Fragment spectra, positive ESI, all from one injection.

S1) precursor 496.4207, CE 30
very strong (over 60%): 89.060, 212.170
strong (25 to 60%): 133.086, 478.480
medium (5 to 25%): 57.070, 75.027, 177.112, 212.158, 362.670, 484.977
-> Best ion formula, uncertain: C26H58NO7+. This spectrum alone may not be enough to confirm it. It comes off at 24.2 min.
Chance of each structure for C26H54O7 [M+NH4]+: 3,6,9,12,15,18-Hexaoxadotriacontan-1-ol, CCCCCCCCCCCCCCOCCOCCOCCOCCOCCOCCO, p=20% | CCCCCCCCCCCCC(C)OCCOCCOCCOCCOCCOCCO (in silico), p=3% | other, p=77%

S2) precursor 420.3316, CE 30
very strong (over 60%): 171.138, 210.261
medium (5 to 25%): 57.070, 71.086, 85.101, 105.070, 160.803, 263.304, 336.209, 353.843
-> Best ion formula, uncertain: C22H46NO6+. It comes off at 24.2 min.
Chance of each structure for C22H42O6 [M+NH4]+: Triethylene glycol bis(2-ethylhexanoate), CCCCC(CC)C(=O)OCCOCCOCCOC(=O)C(CC)CCCC, p=17% | Span 40, CCCCCCCCCCCCCCCC(=O)OCC(O)C1OCC(O)C1O, p=4% | other, p=79%

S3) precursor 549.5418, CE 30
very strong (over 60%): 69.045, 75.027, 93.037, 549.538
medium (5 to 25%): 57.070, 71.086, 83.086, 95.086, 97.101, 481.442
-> Small ions: 97.101 C7H13+, 95.086 C7H11+, 83.086 C6H11+, 71.086 C5H11+, 69.045 C3H5N2+. The spectrum may be mixed. It comes off at 24.2 min.

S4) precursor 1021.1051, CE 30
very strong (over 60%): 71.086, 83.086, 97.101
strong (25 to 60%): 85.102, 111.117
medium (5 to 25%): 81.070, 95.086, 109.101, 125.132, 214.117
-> Small ions: 125.132 C9H17+, 111.117 C8H15+, 97.101 C7H13+, 95.086 C7H11+, 85.102 C6H13+, 83.086 C6H11+, 81.070 C6H9+, 71.086 C5H11+. It comes off at 24.2 min.

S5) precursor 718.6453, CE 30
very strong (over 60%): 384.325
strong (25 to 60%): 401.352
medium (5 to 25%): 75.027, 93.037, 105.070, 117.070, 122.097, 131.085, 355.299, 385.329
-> Small ions: 131.085 C10H11+, 122.097 C8H12N+, 117.070 C9H9+, 105.070 C8H9+. It comes off at 24.2 min.

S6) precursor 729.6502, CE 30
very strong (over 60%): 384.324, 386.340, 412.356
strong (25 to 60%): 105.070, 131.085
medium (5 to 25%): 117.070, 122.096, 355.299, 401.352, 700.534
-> Small ions: 131.085 C10H11+, 122.096 C8H12N+, 117.070 C9H9+, 105.070 C8H9+. It comes off at 24.2 min.

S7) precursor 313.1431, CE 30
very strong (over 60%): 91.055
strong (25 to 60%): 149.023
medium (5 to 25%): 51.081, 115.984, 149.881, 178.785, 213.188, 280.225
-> Assigned ions: 149.023 C8H5O3+, 91.055 C7H7+. [M+H]+ of C19H20O4; a weak lead is Benzyl butyl phthalate, CCCCOC(=O)c1ccccc1C(=O)OCc1ccccc1 or something close to it. Class: Benzene and substituted derivatives. It comes off at 24.2 min.
Chance of each structure for C19H20O4 [M+H]+: Benzyl butyl phthalate, CCCCOC(=O)c1ccccc1C(=O)OCc1ccccc1, p=64% | other, p=36%

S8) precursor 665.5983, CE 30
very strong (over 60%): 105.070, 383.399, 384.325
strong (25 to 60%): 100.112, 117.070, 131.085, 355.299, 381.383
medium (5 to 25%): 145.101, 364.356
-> Small ions: 145.101 C11H13+, 131.085 C10H11+, 117.070 C9H9+, 105.070 C8H9+, 100.112 C6H14N+. The spectrum may be mixed. It comes off at 24.2 min.

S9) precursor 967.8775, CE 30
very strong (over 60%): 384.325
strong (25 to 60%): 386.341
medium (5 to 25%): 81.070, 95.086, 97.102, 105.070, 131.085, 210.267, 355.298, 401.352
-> Small ions: 131.085 C10H11+, 105.070 C8H9+, 97.102 C7H13+, 95.086 C7H11+, 81.070 C6H9+. It comes off at 24.3 min.

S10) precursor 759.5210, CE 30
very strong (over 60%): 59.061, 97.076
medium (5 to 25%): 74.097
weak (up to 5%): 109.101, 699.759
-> Small ions: 97.076 C5H9N2+, 74.097 C4H12N+. Tentative formulas, best first: C36H75N2O14+, score 0.11. It comes off at 24.3 min.

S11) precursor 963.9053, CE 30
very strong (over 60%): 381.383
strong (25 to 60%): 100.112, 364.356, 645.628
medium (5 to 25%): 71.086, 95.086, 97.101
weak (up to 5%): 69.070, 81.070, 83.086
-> Small ions: 100.112 C6H14N+, 97.101 C7H13+, 95.086 C7H11+, 71.086 C5H11+. It comes off at 24.3 min.

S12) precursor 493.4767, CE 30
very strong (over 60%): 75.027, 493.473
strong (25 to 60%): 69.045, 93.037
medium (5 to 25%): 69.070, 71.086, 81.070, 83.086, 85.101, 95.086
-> Small ions: 95.086 C7H11+, 85.101 C6H13+, 83.086 C6H11+, 81.070 C6H9+, 71.086 C5H11+, 69.070 C5H9+, 69.045 C3H5N2+. It comes off at 24.3 min.

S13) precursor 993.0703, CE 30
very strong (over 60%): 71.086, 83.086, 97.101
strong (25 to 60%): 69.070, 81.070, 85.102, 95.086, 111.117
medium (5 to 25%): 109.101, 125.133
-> Small ions: 111.117 C8H15+, 97.101 C7H13+, 95.086 C7H11+, 85.102 C6H13+, 83.086 C6H11+, 81.070 C6H9+, 71.086 C5H11+, 69.070 C5H9+. It comes off at 24.3 min.

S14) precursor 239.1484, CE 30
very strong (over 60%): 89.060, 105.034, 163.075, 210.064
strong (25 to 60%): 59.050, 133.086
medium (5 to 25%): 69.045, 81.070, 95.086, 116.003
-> Composition C10H23O6+; not identified further. The spectrum may be mixed. It comes off at 24.3 min.

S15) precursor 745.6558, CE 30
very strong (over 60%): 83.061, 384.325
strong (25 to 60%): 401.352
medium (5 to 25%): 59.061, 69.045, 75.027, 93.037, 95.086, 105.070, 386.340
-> Small ions: 105.070 C8H9+, 95.086 C7H11+, 83.061 C4H7N2+, 69.045 C3H5N2+, 59.061 C2H7N2+. It comes off at 24.3 min.

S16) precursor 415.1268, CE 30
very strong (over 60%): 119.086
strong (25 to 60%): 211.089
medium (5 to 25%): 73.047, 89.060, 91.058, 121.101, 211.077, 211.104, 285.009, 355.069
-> Reads as siloxane background ion. It comes off at 24.3 min.

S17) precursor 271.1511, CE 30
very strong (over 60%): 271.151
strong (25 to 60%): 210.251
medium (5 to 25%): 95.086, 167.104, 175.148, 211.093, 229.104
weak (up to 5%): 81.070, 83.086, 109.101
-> Precursor loses C3H6 to 229.104. Best ion formula, uncertain: C10H19N6O3+. This spectrum alone may not be enough to confirm it. It comes off at 24.3 min.

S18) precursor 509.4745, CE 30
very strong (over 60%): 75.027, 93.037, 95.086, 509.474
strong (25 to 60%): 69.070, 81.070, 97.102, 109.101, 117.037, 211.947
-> Small ions: 109.101 C8H13+, 97.102 C7H13+, 95.086 C7H11+, 81.070 C6H9+, 69.070 C5H9+. Tentative formulas, best first: C33H65OS+, score 0.27. It comes off at 24.3 min.

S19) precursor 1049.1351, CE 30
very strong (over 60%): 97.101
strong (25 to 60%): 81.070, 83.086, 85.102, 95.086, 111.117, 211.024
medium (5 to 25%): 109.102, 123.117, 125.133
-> Small ions: 125.133 C9H17+, 111.117 C8H15+, 109.102 C8H13+, 97.101 C7H13+, 95.086 C7H11+, 85.102 C6H13+, 83.086 C6H11+, 81.070 C6H9+. It comes off at 24.3 min.

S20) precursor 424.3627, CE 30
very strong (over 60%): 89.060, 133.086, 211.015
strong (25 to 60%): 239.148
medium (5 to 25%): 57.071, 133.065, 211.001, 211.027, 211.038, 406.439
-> Best ion formula, uncertain: C22H50NO6+. This scan alone may not settle the call. It comes off at 24.3 min.

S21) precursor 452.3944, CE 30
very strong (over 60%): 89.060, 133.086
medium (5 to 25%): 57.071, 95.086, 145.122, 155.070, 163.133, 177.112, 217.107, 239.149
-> Fragments: 239.149 C10H23O6+, 155.070 C8H11O3+, 145.122 C8H17O2+. [M+NH4]+ of C24H50O6; a weak lead is CCCCCCCCCCCCCCOCCOCCOCCOCCOCCO or something close to it. Class: Organooxygen compounds. The spectrum may be mixed. It comes off at 24.3 min.
Chance of each structure for C24H50O6 [M+NH4]+: CCCCCCCCCCCCCCOCCOCCOCCOCCOCCO, p=41% | other, p=59%

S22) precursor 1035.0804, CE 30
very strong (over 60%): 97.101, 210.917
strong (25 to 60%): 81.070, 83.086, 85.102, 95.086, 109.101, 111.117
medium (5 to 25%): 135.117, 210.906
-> Small ions: 135.117 C10H15+, 111.117 C8H15+, 109.101 C8H13+, 97.101 C7H13+, 95.086 C7H11+, 85.102 C6H13+, 83.086 C6H11+, 81.070 C6H9+. It comes off at 24.3 min.

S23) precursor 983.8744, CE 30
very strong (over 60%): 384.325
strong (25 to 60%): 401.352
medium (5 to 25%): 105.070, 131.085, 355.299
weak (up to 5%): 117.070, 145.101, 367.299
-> Small ions: 131.085 C10H11+, 105.070 C8H9+. It comes off at 24.3 min.

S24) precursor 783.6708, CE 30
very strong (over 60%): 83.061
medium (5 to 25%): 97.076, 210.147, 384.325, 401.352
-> Small ions: 97.076 C5H9N2+, 83.061 C4H7N2+. It comes off at 24.3 min.

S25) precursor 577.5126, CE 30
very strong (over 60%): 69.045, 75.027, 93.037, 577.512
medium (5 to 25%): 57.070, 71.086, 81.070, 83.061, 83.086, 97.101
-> Small ions: 97.101 C7H13+, 83.086 C6H11+, 83.061 C4H7N2+, 81.070 C6H9+, 71.086 C5H11+, 69.045 C3H5N2+, 57.070 C4H9+. It comes off at 24.3 min.

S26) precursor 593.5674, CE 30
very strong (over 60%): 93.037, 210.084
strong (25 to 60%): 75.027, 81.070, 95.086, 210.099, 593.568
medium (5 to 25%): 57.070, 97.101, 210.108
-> Small ions: 97.101 C7H13+, 95.086 C7H11+, 81.070 C6H9+, 57.070 C4H9+. It comes off at 24.4 min.

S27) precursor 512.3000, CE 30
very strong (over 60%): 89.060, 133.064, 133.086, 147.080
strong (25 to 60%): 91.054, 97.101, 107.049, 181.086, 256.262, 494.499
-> Best ion formula, uncertain: C30H42NO6+. This spectrum alone may not be enough to confirm it. It comes off at 24.4 min.

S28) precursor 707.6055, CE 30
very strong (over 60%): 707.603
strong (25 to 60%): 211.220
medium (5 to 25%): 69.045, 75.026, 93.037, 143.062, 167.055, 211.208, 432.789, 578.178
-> No confident match or formula. It comes off at 24.4 min.

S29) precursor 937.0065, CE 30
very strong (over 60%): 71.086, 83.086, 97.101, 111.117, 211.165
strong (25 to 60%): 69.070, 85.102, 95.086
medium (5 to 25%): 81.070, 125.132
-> Small ions: 125.132 C9H17+, 111.117 C8H15+, 97.101 C7H13+, 95.086 C7H11+, 85.102 C6H13+, 83.086 C6H11+, 71.086 C5H11+, 69.070 C5H9+. It comes off at 24.4 min.

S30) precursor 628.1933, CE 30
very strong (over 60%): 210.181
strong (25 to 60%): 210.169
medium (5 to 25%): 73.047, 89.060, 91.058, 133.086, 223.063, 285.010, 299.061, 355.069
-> Small ions: 133.086 C6H13O3+, 89.060 C4H9O2+. Commonly read as 133.086 (polyethylene glycol unit), 89.060 (polyethylene glycol unit), though other structures fit. It comes off at 24.4 min.

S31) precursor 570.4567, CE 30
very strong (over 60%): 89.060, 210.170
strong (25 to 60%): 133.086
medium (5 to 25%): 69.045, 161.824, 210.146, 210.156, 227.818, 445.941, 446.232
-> Small ions: 133.086 C6H13O3+, 89.060 C4H9O2+, 69.045 C3H5N2+. Commonly read as 133.086 (polyethylene glycol unit), 89.060 (polyethylene glycol unit), though other structures fit. It comes off at 24.4 min.

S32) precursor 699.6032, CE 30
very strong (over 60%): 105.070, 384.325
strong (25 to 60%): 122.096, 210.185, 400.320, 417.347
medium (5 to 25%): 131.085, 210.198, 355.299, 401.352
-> Small ions: 131.085 C10H11+, 122.096 C8H12N+, 105.070 C8H9+. It comes off at 24.4 min.

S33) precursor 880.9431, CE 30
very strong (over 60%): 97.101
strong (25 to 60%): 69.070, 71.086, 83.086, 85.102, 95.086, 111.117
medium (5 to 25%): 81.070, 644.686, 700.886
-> Small ions: 111.117 C8H15+, 97.101 C7H13+, 95.086 C7H11+, 85.102 C6H13+, 83.086 C6H11+, 81.070 C6H9+, 71.086 C5H11+, 69.070 C5H9+. It comes off at 24.4 min.

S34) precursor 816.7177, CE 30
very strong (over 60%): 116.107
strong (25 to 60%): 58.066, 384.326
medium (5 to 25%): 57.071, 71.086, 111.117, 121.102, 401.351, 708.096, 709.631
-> Small ions: 121.102 C9H13+, 116.107 C6H14NO+, 111.117 C8H15+, 71.086 C5H11+. It comes off at 24.4 min.

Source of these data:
MS platform: Thermo Q Exactive HF-X Orbitrap
Run type: pooled QC
Method: reversed phase C30, polarity switching
This injection: material: Blood (plasma); sec fraction: QC Pool; sample source: Plasma VLDL Fraction; chromatography: Reversed phase; Thermo Accucore C30 (150 x 2.1 mm, 2.6 µm)
Title: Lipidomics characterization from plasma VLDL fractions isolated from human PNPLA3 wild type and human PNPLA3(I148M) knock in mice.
